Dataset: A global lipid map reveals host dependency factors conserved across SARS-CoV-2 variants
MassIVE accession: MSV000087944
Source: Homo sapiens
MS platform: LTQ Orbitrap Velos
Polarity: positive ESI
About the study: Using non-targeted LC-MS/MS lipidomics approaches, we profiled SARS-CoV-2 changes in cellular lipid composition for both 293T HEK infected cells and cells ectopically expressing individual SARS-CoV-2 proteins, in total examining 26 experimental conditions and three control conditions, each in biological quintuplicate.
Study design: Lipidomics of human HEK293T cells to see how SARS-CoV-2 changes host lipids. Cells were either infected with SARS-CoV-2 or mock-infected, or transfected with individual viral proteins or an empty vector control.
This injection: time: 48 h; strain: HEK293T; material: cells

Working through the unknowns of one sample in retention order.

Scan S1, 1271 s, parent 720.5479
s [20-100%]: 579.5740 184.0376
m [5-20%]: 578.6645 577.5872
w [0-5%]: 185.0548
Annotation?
Ion formula probably C39H77NO8P+. What was isolated is the M+2 isotope of that ion.

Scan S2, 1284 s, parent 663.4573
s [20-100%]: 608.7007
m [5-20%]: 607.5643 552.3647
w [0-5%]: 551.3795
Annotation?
Ion formula C42H64O4P+; adduct and structure open. A better scan would help confirm this. Some main peaks are unassigned, so the spectrum may be mixed.

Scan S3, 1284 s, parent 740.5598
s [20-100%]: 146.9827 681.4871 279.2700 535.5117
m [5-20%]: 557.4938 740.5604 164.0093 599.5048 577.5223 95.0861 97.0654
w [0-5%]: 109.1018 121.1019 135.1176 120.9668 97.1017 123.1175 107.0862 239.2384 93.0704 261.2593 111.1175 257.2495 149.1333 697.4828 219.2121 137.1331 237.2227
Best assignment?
Ion C40H80NNaO7P+, likely [M+Na]+ of C40H80NO7P; structure open. Likely class: Glycerophospholipids.
Assigned peaks: 740.5604 C40H80NNaO7P+ (precursor); 681.4871 C37H71NaO7P+; 577.5223 C37H69O4+; 557.4938 C35H66NaO3+; 535.5117 C35H67O3+; 279.2700 C19H35O+; 164.0093 C2H8NNaO4P+; 146.9827 C2H5NaO4P+; 135.1176 C10H15+; 121.1019 C9H13+; 109.1018 C8H13+; 97.0654 C6H9O+; 95.0861 C7H11+

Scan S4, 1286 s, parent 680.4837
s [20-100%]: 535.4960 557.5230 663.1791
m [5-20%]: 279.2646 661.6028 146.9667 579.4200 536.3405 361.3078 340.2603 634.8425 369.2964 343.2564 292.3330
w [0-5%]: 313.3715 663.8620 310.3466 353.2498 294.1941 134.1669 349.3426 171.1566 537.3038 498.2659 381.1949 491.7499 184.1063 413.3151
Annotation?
Ion formula probably C42H67NO4P+. This ion alone may not settle the call. Some main peaks are unassigned, so the spectrum may be mixed.

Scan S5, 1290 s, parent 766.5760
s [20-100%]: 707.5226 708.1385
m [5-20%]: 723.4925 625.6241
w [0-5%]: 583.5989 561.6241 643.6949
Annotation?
Ion formula probably C44H81NO7P+. A better scan would help confirm this. Some main peaks are unassigned, so the spectrum may be mixed.

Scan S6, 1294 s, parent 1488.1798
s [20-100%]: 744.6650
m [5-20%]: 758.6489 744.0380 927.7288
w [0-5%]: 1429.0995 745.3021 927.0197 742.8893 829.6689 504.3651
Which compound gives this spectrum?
Ion formula probably C84H165N2O14P2+. This ion alone may not settle the call. Some main peaks are unassigned, so the spectrum may be mixed.

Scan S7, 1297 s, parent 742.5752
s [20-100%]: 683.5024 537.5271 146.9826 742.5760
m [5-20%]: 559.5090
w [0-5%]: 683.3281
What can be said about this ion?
Ion C40H82NNaO7P+, likely [M+Na]+ of C40H82NO7P; structure open. Likely class: Glycerophospholipids.
Assigned peaks: 742.5760 C40H82NNaO7P+ (precursor); 683.5024 C37H73NaO7P+; 559.5090 C35H68NaO3+; 537.5271 C35H69O3+; 146.9826 C2H5NaO4P+

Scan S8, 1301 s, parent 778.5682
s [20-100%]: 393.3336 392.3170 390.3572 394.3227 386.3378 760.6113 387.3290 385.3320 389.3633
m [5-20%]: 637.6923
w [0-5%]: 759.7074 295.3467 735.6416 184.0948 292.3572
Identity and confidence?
Ion formula probably C45H79NO7P+. What was isolated is the M+2 isotope of that ion.

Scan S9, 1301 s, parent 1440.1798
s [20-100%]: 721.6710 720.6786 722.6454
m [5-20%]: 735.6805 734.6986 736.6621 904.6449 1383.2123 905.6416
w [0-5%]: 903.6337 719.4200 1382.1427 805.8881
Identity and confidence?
Ion formula probably C80H165N2O14P2+. This ion alone may not settle the call. Some main peaks are unassigned, so the spectrum may be mixed.

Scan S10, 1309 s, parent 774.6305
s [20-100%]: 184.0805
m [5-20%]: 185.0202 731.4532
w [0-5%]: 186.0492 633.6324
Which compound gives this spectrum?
Ion formula probably C44H87NO7P+. What was isolated is the M+2 isotope of that ion.

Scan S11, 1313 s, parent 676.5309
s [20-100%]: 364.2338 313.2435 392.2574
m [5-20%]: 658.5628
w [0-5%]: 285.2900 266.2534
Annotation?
Probably PE O-32:1, C37H74NO7P, as [M+H]+.
Assigned peaks: 392.2574 C19H39NO5P+

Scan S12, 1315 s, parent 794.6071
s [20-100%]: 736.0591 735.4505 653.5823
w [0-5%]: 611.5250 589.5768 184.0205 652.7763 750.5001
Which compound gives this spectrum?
Ion formula C44H86NNaO7P+; adduct and structure open. A better scan would help confirm this. Some main peaks are unassigned, so the spectrum may be mixed.

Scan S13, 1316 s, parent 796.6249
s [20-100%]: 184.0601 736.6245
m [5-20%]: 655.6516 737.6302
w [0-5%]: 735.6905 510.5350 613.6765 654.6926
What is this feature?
Ion formula probably C46H87NO7P+. A better scan would help confirm this.

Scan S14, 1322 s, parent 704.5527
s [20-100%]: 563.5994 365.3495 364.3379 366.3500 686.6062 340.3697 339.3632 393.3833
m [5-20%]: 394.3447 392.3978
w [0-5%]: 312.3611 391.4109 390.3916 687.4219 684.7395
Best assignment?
Ion formula probably C39H77NO7P+. What was isolated is the M+2 isotope of that ion.

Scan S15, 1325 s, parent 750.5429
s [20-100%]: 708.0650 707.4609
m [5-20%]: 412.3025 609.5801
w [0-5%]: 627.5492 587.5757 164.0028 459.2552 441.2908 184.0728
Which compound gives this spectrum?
Ion formula probably C41H78NNaO7P+. This ion alone may not settle the call. Some main peaks are unassigned, so the spectrum may be mixed.
